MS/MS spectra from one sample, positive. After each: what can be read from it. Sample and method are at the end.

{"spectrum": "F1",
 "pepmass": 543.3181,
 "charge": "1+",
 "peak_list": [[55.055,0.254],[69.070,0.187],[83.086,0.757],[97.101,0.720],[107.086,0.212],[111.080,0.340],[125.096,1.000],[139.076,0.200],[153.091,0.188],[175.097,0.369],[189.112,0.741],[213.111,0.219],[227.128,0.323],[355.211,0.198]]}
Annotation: Best ion formula, uncertain: C28H47O10+. This scan alone may not settle the call. It comes off at 269 s.
Peak assignments: 355.211 C19H31O6+ loss of C9H16O4; 227.128 C12H19O4+; 213.111 C11H17O4+; 189.112 C9H17O4+; 175.097 C8H15O4+; 153.091 C9H13O2+; 139.076 C8H11O2+; 125.096 C8H13O+; 111.080 C7H11O+; 107.086 C8H11+; 97.101 C7H13+; 83.086 C6H11+; 69.070 C5H9+; 55.055 C4H7+

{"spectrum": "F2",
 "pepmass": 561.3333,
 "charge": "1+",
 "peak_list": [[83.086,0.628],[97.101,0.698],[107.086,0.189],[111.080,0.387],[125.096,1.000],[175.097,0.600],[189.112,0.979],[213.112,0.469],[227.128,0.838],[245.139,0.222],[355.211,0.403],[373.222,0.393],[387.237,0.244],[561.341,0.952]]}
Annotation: By mass alone: 125.096 C8H13O+, 111.080 C7H11O+, 107.086 C8H11+, 97.101 C7H13+, 83.086 C6H11+. It comes off at 270 s.

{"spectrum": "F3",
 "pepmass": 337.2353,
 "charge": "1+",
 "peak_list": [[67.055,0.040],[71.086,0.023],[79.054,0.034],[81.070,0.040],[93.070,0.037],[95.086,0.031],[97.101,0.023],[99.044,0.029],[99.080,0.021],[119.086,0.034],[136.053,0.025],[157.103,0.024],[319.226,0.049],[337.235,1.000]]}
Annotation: Best ion formula, uncertain: C18H34NaO4+. This scan alone may not settle the call. It comes off at 271 s.
Peak assignments: 337.235 C18H34NaO4+ precursor; 119.086 C9H11+; 99.080 C6H11O+; 99.044 C5H7O2+; 97.101 C7H13+; 95.086 C7H11+; 93.070 C7H9+; 81.070 C6H9+; 79.054 C6H7+; 71.086 C5H11+; 67.055 C5H7+

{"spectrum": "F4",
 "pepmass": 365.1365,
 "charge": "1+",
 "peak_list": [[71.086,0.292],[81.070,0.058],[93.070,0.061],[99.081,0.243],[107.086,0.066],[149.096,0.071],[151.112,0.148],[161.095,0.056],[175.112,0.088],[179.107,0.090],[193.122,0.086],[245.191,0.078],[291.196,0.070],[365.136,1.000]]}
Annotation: Best ion formula, uncertain: C20H22NaO5+. This scan alone may not settle the call. It comes off at 271 s.
Peak assignments: 365.136 C20H22NaO5+ precursor; 193.122 C12H17O2+ loss of C8H5NaO3; 179.107 C11H15O2+ loss of C9H7NaO3; 175.112 C12H15O+ loss of C8H7NaO4; 151.112 C10H15O+; 149.096 C10H13O+; 107.086 C8H11+; 99.081 C6H11O+; 93.070 C7H9+; 81.070 C6H9+; 71.086 C5H11+

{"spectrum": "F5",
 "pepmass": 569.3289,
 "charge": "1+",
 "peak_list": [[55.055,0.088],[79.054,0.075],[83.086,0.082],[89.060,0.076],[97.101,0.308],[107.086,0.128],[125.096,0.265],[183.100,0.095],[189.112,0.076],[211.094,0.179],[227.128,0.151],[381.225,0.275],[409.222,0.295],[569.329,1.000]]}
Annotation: Best ion formula, uncertain: C28H50NaO10+. It comes off at 274 s.
Peak assignments: 569.329 C28H50NaO10+ precursor; 381.225 C19H34NaO6+ loss of C9H16O4; 227.128 C12H19O4+; 211.094 C9H16NaO4+; 189.112 C9H17O4+; 183.100 C8H16NaO3+; 125.096 C8H13O+; 107.086 C8H11+; 97.101 C7H13+; 89.060 C4H9O2+; 83.086 C6H11+; 79.054 C6H7+; 55.055 C4H7+

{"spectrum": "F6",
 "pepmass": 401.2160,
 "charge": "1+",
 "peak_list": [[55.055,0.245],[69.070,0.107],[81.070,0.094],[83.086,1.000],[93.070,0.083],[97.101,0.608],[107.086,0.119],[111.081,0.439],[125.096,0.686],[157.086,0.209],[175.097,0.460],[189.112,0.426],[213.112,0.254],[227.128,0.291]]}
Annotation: Ranked ion formulas (unconfirmed): C20H33O8+, score 0.58. If right, neutral C20H32O8, [M+H]+. Assuming C20H33O8+: main product ions: 227.128 C12H19O4+, 213.112 C11H17O4+, 189.112 C9H17O4+, 175.097 C8H15O4+, 157.086 C8H13O3+, 125.096 C8H13O+, 111.081 C7H11O+, 107.086 C8H11+, 97.101 C7H13+, 93.070 C7H9+, 83.086 C6H11+, 81.070 C6H9+, 69.070 C5H9+, 55.055 C4H7+. It comes off at 274 s.

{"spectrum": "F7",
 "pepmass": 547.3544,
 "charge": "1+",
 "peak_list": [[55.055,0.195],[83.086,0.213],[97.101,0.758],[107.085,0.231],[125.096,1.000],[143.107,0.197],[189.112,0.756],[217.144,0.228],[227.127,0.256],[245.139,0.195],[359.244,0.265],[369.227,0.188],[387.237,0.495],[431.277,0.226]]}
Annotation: By mass alone: 143.107 C8H15O2+, 125.096 C8H13O+, 107.085 C8H11+, 97.101 C7H13+, 83.086 C6H11+. It comes off at 274 s.

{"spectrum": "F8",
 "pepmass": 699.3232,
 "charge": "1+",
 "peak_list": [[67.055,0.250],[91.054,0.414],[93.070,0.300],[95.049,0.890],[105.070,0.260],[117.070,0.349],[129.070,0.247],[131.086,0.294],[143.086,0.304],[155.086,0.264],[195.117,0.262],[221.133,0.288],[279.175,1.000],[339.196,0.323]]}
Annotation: Best ion formula, uncertain: C34H51O15+. It comes off at 274 s.
Peak assignments: 339.196 C22H27O3+; 279.175 C20H23O+; 221.133 C17H17+; 195.117 C15H15+; 155.086 C12H11+; 143.086 C11H11+; 131.086 C10H11+; 129.070 C10H9+; 117.070 C9H9+; 105.070 C8H9+; 95.049 C6H7O+; 93.070 C7H9+; 91.054 C7H7+; 67.055 C5H7+

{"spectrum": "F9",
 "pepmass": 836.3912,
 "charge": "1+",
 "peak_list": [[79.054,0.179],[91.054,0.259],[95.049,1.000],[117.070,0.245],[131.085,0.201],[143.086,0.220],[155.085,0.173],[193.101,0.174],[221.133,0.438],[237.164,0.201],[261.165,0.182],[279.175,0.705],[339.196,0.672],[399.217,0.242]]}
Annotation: By mass alone: 155.085 C12H11+, 143.086 C11H11+, 131.085 C10H11+, 117.070 C9H9+, 95.049 C6H7O+, 91.054 C7H7+, 79.054 C6H7+. It comes off at 275 s.

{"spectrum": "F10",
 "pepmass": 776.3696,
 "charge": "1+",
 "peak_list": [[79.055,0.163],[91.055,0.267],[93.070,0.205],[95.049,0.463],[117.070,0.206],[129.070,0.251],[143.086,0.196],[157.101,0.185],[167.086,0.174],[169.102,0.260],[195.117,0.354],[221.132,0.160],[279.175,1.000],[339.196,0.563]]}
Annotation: Likely formula C36H54O17 ([M+NH4]+, ion C36H58NO17+). It comes off at 275 s.
Peak assignments: 339.196 C22H27O3+; 279.175 C20H23O+; 221.132 C17H17+; 195.117 C15H15+; 169.102 C13H13+; 167.086 C13H11+; 157.101 C12H13+; 143.086 C11H11+; 129.070 C10H9+; 117.070 C9H9+; 95.049 C6H7O+; 93.070 C7H9+; 91.055 C7H7+; 79.055 C6H7+

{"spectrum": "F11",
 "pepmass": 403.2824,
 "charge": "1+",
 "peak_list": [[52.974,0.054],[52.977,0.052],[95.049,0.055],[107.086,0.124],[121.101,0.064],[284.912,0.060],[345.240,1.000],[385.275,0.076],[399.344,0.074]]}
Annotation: Ranked ion formulas (unconfirmed): C23H40NaO4+, score 0.21. By mass alone: 121.101 C9H13+, 107.086 C8H11+, 95.049 C6H7O+. It comes off at 276 s.

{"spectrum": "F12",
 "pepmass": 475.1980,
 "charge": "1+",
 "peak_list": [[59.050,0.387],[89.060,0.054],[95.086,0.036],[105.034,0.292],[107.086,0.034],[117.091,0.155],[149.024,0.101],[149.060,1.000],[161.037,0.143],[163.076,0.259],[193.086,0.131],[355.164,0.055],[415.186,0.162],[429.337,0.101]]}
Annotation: By mass alone: 117.091 C6H13O2+, 89.060 C4H9O2+, 59.050 C3H7O+. It comes off at 276 s.

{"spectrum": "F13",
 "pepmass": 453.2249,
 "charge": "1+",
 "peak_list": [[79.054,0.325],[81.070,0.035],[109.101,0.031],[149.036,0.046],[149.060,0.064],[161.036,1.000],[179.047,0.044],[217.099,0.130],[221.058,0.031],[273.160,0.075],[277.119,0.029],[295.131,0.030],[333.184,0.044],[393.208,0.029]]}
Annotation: Ranked ion formulas (unconfirmed): C25H34NaO6+, score 0.27. By mass alone: 79.054 C6H7+. It comes off at 278 s.

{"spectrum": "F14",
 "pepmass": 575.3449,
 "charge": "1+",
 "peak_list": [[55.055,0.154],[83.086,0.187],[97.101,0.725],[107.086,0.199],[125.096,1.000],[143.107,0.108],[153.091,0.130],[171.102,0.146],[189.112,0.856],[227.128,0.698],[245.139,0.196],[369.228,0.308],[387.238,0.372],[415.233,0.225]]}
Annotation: Best ion formula, uncertain: C29H51O11+. It comes off at 278 s.
Peak assignments: 415.233 C21H35O8+ loss of C8H16O3; 387.238 C20H35O7+ loss of C9H16O4; 369.228 C20H33O6+; 245.139 C12H21O5+; 227.128 C12H19O4+; 189.112 C9H17O4+; 171.102 C9H15O3+; 153.091 C9H13O2+; 143.107 C8H15O2+; 125.096 C8H13O+; 107.086 C8H11+; 97.101 C7H13+; 83.086 C6H11+; 55.055 C4H7+

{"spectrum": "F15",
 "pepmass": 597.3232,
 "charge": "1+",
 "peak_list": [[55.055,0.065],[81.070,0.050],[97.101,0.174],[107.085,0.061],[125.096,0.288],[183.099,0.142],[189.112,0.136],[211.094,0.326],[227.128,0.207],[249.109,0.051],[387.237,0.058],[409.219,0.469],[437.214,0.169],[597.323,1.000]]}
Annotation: Best ion formula, uncertain: C29H50NaO11+. It comes off at 279 s.
Peak assignments: 597.323 C29H50NaO11+ precursor; 437.214 C21H34NaO8+ loss of C8H16O3; 409.219 C20H34NaO7+ loss of C9H16O4; 387.237 C18H36NaO7+; 249.109 C12H18NaO4+; 227.128 C12H19O4+; 211.094 C9H16NaO4+; 189.112 C9H17O4+; 183.099 C8H16NaO3+; 125.096 C8H13O+; 107.085 C8H11+; 97.101 C7H13+; 81.070 C6H9+; 55.055 C4H7+

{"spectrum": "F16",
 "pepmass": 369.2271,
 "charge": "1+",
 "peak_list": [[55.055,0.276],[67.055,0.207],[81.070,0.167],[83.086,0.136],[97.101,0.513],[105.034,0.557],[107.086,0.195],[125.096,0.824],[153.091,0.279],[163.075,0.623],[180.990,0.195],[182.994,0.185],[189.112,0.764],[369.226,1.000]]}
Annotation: Ranked ion formulas (unconfirmed): C20H33O6+, score 0.79. Assuming C20H33O6+: fragments: 189.112 C9H17O4+, 163.075 C10H11O2+, 153.091 C9H13O2+, 125.096 C8H13O+, 107.086 C8H11+, 105.034 C7H5O+, 97.101 C7H13+, 83.086 C6H11+, 81.070 C6H9+, 67.055 C5H7+, 55.055 C4H7+. It comes off at 279 s.

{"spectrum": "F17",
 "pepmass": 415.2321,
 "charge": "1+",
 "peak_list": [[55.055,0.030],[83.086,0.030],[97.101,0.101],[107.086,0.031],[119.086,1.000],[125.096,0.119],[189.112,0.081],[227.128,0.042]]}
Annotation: Best ion formula, uncertain: C21H35O8+. This scan alone may not settle the call. It comes off at 279 s.
Peak assignments: 227.128 C12H19O4+ loss of C9H16O4; 189.112 C9H17O4+; 125.096 C8H13O+; 119.086 C9H11+; 97.101 C7H13+

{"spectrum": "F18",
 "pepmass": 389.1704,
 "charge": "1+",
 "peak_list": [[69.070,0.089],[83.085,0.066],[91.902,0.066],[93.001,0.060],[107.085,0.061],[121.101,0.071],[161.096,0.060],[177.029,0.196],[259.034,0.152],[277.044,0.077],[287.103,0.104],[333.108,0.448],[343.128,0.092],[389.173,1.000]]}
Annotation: Likely formula C16H31O7P ([M+Na]+, ion C16H31NaO7P+). This scan alone may not settle the call. It comes off at 281 s.
Peak assignments: 389.173 C16H31NaO7P+ precursor; 343.128 C14H25NaO6P+ loss of C2H6O; 333.108 C12H23NaO7P+ loss of C4H8; 287.103 C11H21NaO5P+ loss of C5H10O2; 259.034 C8H13NaO6P+ loss of C8H18O; 177.029 C4H11NaO4P+; 161.096 C11H13O+; 121.101 C9H13+; 107.085 C8H11+; 83.085 C6H11+; 69.070 C5H9+

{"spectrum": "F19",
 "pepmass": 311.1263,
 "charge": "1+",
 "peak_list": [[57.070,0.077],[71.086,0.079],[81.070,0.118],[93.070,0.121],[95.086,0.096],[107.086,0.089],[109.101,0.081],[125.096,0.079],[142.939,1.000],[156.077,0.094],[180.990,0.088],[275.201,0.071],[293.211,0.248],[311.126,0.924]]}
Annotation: By mass alone: 156.077 C6H10N3O2+, 125.096 C8H13O+, 109.101 C8H13+, 107.086 C8H11+, 95.086 C7H11+, 93.070 C7H9+, 81.070 C6H9+, 71.086 C5H11+, 57.070 C4H9+. It comes off at 281 s.

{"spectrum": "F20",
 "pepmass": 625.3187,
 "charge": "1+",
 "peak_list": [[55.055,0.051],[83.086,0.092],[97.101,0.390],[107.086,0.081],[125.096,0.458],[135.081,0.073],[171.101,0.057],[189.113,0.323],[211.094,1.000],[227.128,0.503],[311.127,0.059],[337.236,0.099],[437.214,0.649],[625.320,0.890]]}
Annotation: Best ion formula, uncertain: C30H50NaO12+. It comes off at 282 s.
Peak assignments: 625.320 C30H50NaO12+ precursor; 437.214 C21H34NaO8+ loss of C9H16O4; 337.236 C18H34NaO4+; 227.128 C12H19O4+; 211.094 C9H16NaO4+; 189.113 C9H17O4+; 171.101 C9H15O3+; 135.081 C9H11O+; 125.096 C8H13O+; 107.086 C8H11+; 97.101 C7H13+; 83.086 C6H11+; 55.055 C4H7+

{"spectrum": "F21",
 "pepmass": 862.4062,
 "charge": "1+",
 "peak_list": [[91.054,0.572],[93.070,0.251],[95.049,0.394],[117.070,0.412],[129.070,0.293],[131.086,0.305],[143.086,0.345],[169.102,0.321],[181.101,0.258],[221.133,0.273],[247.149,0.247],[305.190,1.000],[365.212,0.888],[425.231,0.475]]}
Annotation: By mass alone: 169.102 C13H13+, 143.086 C11H11+, 131.086 C10H11+, 129.070 C10H9+, 117.070 C9H9+, 95.049 C6H7O+, 93.070 C7H9+, 91.054 C7H7+. It comes off at 282 s.

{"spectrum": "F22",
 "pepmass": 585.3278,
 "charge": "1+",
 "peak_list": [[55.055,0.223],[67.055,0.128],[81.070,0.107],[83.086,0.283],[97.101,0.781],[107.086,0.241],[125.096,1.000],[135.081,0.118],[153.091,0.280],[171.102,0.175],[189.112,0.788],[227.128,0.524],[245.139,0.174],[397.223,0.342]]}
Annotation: Best ion formula, uncertain: C30H49O11+. It comes off at 282 s.
Peak assignments: 397.223 C21H33O7+ loss of C9H16O4; 245.139 C12H21O5+; 227.128 C12H19O4+; 189.112 C9H17O4+; 171.102 C9H15O3+; 153.091 C9H13O2+; 135.081 C9H11O+; 125.096 C8H13O+; 107.086 C8H11+; 97.101 C7H13+; 83.086 C6H11+; 81.070 C6H9+; 67.055 C5H7+; 55.055 C4H7+

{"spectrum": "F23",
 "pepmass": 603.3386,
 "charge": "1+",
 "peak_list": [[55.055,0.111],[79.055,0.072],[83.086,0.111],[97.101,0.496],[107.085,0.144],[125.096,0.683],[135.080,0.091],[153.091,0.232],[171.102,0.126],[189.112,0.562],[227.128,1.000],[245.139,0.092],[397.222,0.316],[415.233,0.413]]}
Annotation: Best ion formula, uncertain: C30H51O12+. It comes off at 283 s.
Peak assignments: 415.233 C21H35O8+ loss of C9H16O4; 397.222 C21H33O7+; 245.139 C12H21O5+; 227.128 C12H19O4+; 189.112 C9H17O4+; 171.102 C9H15O3+; 153.091 C9H13O2+; 135.080 C9H11O+; 125.096 C8H13O+; 107.085 C8H11+; 97.101 C7H13+; 83.086 C6H11+; 79.055 C6H7+; 55.055 C4H7+

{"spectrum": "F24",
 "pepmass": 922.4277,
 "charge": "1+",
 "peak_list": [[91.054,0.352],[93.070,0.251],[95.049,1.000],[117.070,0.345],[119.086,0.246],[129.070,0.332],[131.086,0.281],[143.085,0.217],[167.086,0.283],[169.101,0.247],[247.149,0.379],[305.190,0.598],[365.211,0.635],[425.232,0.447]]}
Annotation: By mass alone: 169.101 C13H13+, 143.085 C11H11+, 131.086 C10H11+, 129.070 C10H9+, 119.086 C9H11+, 117.070 C9H9+, 95.049 C6H7O+, 93.070 C7H9+, 91.054 C7H7+. It comes off at 283 s.

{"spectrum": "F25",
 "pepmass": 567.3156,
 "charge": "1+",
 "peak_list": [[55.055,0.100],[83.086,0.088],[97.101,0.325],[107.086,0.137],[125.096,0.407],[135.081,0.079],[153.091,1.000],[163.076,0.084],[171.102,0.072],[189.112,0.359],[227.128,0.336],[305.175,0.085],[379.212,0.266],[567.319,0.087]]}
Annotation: Best ion formula, uncertain: C30H47O10+. This ion alone may not settle the call. It comes off at 283 s.
Peak assignments: 567.319 C30H47O10+ precursor; 379.212 C21H31O6+ loss of C9H16O4; 305.175 C18H25O4+; 227.128 C12H19O4+; 189.112 C9H17O4+; 171.102 C9H15O3+; 163.076 C10H11O2+; 153.091 C9H13O2+; 135.081 C9H11O+; 125.096 C8H13O+; 107.086 C8H11+; 97.101 C7H13+; 83.086 C6H11+; 55.055 C4H7+

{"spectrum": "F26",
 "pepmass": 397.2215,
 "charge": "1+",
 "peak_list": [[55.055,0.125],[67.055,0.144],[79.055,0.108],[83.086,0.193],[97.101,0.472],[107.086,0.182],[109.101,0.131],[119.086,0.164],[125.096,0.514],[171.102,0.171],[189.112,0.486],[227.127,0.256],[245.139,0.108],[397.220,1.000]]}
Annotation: Ranked ion formulas (unconfirmed): C21H33O7+, score 0.15. By mass alone: 171.102 C9H15O3+, 125.096 C8H13O+, 119.086 C9H11+, 109.101 C8H13+, 107.086 C8H11+, 97.101 C7H13+, 83.086 C6H11+, 79.055 C6H7+, 67.055 C5H7+. It comes off at 284 s.

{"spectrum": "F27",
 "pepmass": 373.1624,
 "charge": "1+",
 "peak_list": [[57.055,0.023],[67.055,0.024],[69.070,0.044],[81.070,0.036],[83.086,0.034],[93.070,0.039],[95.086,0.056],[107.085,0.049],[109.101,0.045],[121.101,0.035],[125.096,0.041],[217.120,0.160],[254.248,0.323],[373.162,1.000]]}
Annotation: Likely formula C19H26O6 ([M+Na]+, ion C19H26NaO6+). It comes off at 284 s.
Peak assignments: 373.162 C19H26NaO6+ precursor; 217.120 C12H18NaO2+ loss of C7H8O4; 125.096 C8H13O+; 121.101 C9H13+; 109.101 C8H13+; 107.085 C8H11+; 95.086 C7H11+; 93.070 C7H9+; 83.086 C6H11+; 81.070 C6H9+; 69.070 C5H9+; 67.055 C5H7+

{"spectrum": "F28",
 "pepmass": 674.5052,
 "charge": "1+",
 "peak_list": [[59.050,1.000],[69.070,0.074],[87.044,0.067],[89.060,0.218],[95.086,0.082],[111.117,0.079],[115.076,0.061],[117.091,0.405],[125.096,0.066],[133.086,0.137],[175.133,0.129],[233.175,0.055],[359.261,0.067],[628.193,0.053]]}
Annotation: Likely PPG (11), CC(O)COC(C)COC(C)COC(C)COC(C)COC(C)COC(C)COC(C)COC(C)COC(C)COC(C)CO (C33H68O12, [M+NH4]+). Likely class: Organooxygen compounds. It comes off at 285 s.
Chance of each structure for C33H68O12 [M+NH4]+: PPG (11), CC(O)COC(C)COC(C)COC(C)COC(C)COC(C)COC(C)COC(C)COC(C)COC(C)COC(C)CO, p=0.89; none of these, p=0.11
Peak assignments: 233.175 C12H25O4+; 175.133 C9H19O3+; 133.086 C6H13O3+; 125.096 C8H13O+; 117.091 C6H13O2+; 115.076 C6H11O2+; 111.117 C8H15+; 95.086 C7H11+; 89.060 C4H9O2+ from *COC(C)CO; 87.044 C4H7O2+; 69.070 C5H9+; 59.050 C3H7O+

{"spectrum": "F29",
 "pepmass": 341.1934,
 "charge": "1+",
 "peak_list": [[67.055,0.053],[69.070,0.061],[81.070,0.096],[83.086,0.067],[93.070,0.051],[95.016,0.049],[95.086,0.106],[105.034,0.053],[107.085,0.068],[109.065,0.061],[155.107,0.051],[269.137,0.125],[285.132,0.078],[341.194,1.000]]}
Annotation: Tentatively Salirasib, CC(C)=CCCC(C)=CCCC(C)=CCSc1ccccc1C(=O)O or a related isomer (C22H30O2S, [M+H-H2O]+). It comes off at 287 s.
Peak assignments: 341.194 C22H29OS+ precursor; 269.137 C18H21S+ loss of C4H8O; 109.065 C7H9O+; 107.085 C8H11+; 105.034 C7H5O+; 95.086 C7H11+; 93.070 C7H9+; 83.086 C6H11+; 81.070 C6H9+; 69.070 C5H9+; 67.055 C5H7+

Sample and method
Organism: Homo sapiens
Acquired on: Q Exactive
Sample: treatment: bacteriophage therapy with antibiotics; material: skin swab; clinical group: Staphylococcus aureus device infection; extract: ethanol-water (1:1); time: day 15; method: C18 reverse phase, positive ESI, Q Exactive
Study: Bacteriophage
